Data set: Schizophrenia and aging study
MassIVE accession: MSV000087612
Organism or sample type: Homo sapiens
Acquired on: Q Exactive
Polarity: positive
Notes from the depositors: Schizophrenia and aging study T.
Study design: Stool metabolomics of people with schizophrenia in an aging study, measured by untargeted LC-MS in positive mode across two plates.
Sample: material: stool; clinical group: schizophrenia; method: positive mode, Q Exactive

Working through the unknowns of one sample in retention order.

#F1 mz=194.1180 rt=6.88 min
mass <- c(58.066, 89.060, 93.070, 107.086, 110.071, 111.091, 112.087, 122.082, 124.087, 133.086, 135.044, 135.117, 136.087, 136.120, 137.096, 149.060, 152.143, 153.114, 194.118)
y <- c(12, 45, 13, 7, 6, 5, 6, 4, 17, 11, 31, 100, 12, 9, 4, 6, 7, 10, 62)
Ion C11H16NO2+, likely [M+H]+ of C11H15NO2; structure open. A better scan would help confirm this. Confidence 0.85.

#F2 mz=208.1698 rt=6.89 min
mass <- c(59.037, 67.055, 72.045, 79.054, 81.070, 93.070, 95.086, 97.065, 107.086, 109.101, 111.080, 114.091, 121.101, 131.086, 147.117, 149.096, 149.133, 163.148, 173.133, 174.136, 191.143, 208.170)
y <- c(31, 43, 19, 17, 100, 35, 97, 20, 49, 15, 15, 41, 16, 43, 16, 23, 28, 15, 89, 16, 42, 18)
Fragments: 173.133 C13H17+, 131.086 C10H11+, 107.086 C8H11+, 95.086 C7H11+, 81.070 C6H9+, 67.055 C5H7+. Tentatively the lipid FA 13:3 amide (C13H21NO, [M+H]+). Confidence 0.54.

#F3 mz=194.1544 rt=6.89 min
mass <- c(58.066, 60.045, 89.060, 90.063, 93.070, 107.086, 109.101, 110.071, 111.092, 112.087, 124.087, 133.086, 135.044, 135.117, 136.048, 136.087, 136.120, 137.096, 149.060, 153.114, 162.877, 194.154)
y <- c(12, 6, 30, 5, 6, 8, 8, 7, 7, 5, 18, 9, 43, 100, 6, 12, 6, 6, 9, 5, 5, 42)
Ion C12H20NO+, likely [M+H]+ of C12H19NO; structure open. A better scan would help confirm this. Confidence 0.79.

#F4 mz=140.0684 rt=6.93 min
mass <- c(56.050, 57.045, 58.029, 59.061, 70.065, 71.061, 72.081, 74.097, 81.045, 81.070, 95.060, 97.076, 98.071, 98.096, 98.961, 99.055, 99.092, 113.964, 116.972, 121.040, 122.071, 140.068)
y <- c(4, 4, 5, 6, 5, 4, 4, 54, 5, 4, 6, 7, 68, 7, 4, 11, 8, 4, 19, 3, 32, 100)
By mass alone: 99.055 C4H7N2O+, 98.071 C4H8N3+, 95.060 C5H7N2+, 70.065 C4H8N+, 59.061 C2H7N2+.

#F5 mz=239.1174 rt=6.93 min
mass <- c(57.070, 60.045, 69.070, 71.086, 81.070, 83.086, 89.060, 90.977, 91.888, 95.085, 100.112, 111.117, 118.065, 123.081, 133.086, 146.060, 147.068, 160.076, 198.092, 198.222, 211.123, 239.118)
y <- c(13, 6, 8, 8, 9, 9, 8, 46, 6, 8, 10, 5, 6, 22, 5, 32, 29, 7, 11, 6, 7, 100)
Best ion formula, uncertain: C15H15N2O+. This spectrum alone may not be enough to confirm it. Confidence 0.84.

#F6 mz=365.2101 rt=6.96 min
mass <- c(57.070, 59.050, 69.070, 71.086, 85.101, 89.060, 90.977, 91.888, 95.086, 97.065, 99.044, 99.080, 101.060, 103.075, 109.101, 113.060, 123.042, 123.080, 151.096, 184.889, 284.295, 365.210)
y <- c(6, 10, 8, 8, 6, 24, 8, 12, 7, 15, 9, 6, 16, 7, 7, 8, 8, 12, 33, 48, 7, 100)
By mass alone: 151.096 C6H15O4+, 123.080 C8H11O+, 101.060 C5H9O2+, 97.065 C6H9O+, 89.060 C4H9O2+.

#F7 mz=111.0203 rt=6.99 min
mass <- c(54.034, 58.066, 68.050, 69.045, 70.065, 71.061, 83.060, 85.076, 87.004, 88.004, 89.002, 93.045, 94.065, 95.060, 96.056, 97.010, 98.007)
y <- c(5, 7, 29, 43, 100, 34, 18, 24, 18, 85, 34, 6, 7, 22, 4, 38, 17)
Unknown.

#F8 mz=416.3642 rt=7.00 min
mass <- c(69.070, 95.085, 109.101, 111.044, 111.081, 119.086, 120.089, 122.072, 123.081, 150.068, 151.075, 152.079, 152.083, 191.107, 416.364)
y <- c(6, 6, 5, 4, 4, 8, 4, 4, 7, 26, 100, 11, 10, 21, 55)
By mass alone: 123.081 C8H11O+, 119.086 C9H11+, 109.101 C8H13+, 95.085 C7H11+, 69.070 C5H9+.

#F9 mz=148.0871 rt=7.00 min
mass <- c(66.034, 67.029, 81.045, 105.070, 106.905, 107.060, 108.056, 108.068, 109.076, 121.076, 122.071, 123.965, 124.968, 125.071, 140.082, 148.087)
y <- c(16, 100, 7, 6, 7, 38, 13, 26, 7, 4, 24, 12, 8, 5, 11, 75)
Fragment formulas: 122.071 C6H8N3+, 107.060 C6H7N2+, 67.029 C3H3N2+, 66.034 C4H4N+. Best ion formula, uncertain: C8H10N3+. Confidence 0.70.

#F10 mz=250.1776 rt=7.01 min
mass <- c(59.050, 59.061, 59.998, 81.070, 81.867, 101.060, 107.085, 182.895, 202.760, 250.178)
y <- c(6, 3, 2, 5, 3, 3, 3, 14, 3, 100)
The ion is C13H25NNaO2+. Another ion of the same compound would help confirm this.

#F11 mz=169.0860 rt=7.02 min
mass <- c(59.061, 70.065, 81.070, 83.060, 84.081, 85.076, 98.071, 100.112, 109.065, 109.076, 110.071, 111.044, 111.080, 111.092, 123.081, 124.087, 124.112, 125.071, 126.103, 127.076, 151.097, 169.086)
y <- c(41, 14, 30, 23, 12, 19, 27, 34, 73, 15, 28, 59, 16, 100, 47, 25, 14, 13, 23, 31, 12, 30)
Losses from the precursor: C2H2O to 127.076, CH2O2 to 123.081, C2H4O2 to 109.065. By mass alone: 123.081 C8H11O+, 111.092 C6H11N2+, 111.044 C6H7O2+, 109.065 C7H9O+, 59.061 C2H7N2+.

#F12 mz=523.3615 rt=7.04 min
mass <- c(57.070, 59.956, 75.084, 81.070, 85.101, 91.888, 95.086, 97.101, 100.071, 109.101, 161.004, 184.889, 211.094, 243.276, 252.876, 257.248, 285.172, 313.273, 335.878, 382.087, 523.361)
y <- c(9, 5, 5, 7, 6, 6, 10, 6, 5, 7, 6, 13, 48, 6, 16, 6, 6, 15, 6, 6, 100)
Best ion formula, uncertain: C28H52NaO7+.

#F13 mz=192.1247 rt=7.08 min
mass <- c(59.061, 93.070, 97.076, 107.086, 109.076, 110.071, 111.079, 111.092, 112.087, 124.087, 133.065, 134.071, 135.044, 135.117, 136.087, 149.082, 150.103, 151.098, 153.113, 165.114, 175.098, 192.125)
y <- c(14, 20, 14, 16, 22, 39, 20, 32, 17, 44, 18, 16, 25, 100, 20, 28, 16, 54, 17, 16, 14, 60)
Assigned ions: 151.098 C7H11N4+, 124.087 C6H10N3+, 110.071 C5H8N3+. Best ion formula, uncertain: C9H14N5+. Confidence 0.88.

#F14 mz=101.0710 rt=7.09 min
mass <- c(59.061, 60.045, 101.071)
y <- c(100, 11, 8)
Fragments: 60.045 C2H6NO+, 59.061 C2H7N2+. Ion C4H9N2O+, likely [M+H]+ of C4H8N2O; structure open. Likely class: Carboxylic acids and derivatives. Confidence 0.82.
Possible structures for C4H8N2O [M+H]+ (probability): N-(1-aminoethylidene)acetamide, CC(=O)N=C(C)N, p=0.20 | N-(methyliminomethyl)acetamide, CN=CNC(C)=O, p=0.05 | not listed, p=0.75

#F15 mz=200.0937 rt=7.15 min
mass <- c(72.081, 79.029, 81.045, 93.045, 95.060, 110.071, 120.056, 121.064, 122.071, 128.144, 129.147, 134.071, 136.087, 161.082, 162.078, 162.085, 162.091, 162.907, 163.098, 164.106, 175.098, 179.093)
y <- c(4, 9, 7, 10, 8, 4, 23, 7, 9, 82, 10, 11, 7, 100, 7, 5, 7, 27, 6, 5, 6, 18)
By mass alone: 122.071 C6H8N3+, 120.056 C6H6N3+, 95.060 C5H7N2+, 93.045 C5H5N2+, 79.029 C4H3N2+.

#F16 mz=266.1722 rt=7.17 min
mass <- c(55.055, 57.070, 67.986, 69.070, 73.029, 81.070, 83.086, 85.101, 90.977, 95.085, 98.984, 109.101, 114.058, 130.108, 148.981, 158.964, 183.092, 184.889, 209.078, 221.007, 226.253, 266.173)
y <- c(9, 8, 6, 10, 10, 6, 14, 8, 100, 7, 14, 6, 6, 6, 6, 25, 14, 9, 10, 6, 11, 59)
Best ion formula, uncertain: C13H25NNaO3+. Another ion of the same compound would help confirm this. Some main peaks are unassigned, so the spectrum may be mixed.

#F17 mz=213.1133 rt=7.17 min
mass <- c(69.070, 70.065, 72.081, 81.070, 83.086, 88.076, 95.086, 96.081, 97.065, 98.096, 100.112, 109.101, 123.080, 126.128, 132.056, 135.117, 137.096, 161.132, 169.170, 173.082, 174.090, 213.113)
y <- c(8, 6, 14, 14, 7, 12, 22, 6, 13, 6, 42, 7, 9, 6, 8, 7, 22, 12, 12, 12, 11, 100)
Losses from the precursor: C5H8O4 to 81.070. By mass alone: 137.096 C9H13O+, 97.065 C6H9O+, 95.086 C7H11+, 81.070 C6H9+, 72.081 C4H10N+.

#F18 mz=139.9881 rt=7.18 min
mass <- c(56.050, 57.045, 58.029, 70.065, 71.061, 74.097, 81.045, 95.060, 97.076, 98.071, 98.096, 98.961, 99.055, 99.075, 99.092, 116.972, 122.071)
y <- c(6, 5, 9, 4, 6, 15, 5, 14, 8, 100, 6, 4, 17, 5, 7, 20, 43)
Unassigned.

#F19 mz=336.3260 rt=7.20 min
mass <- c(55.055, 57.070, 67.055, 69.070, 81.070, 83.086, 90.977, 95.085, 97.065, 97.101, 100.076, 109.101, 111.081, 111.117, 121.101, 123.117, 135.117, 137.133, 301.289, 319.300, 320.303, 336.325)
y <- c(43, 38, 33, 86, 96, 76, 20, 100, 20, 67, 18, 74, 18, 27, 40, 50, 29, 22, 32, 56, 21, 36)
Fragment formulas: 95.085 C7H11+, 81.070 C6H9+, 69.070 C5H9+. Tentatively the lipid FA 22:2 amide (C22H41NO, [M+H]+). Confidence 0.91.

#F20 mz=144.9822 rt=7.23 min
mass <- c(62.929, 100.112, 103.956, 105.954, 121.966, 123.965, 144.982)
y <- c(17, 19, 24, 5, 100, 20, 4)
Likely inorganic or metal-containing ion. Confidence 0.80.

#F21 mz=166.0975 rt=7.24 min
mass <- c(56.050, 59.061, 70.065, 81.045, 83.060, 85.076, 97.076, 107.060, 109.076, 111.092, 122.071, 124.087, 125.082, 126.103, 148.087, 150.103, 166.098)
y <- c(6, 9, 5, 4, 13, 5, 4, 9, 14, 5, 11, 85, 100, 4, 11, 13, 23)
Ion C8H12N3O+, likely [M+H]+ of C8H11N3O; structure open. A better scan would help confirm this. Confidence 0.84.
Possible structures for C8H11N3O [M+H]+ (probability): N-(2,5-dimethylpyrimidin-4-yl)acetamide, CC(=O)Nc1nc(C)ncc1C (in silico), p=0.08 | CC(=O)Nc1cnc(C)nc1C (in silico), p=0.04 | CC(=O)Nc1nc(C)cnc1C (in silico), p=0.03 | not listed, p=0.85

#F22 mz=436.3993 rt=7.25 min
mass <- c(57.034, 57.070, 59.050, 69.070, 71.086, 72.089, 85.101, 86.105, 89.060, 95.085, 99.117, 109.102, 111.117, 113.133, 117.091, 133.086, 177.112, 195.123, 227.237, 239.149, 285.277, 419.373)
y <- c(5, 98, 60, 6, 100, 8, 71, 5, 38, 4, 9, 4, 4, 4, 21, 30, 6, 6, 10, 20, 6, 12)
Main product ions: 419.373 C24H51O5+, 117.091 C6H13O2+, 85.101 C6H13+, 71.086 C5H11+, 59.050 C3H7O+, 57.070 C4H9+. Tentatively CCCCCCCCCCCCOCC(C)OCC(C)OCC(C)OCC(C)O or a related isomer (C24H50O5, [M+NH4]+). Likely class: Organooxygen compounds. Confidence 0.56.
Possible structures for C24H50O5 [M+NH4]+ (probability): CCCCCCCCCCCCOCC(C)OCC(C)OCC(C)OCC(C)O, p=0.56 | 2-[2-[2-(2-dodecoxypropoxy)propoxy]propoxy]propan-1-ol, CCCCCCCCCCCCOC(C)COC(C)COC(C)COC(C)CO, p=0.21 | not listed, p=0.23
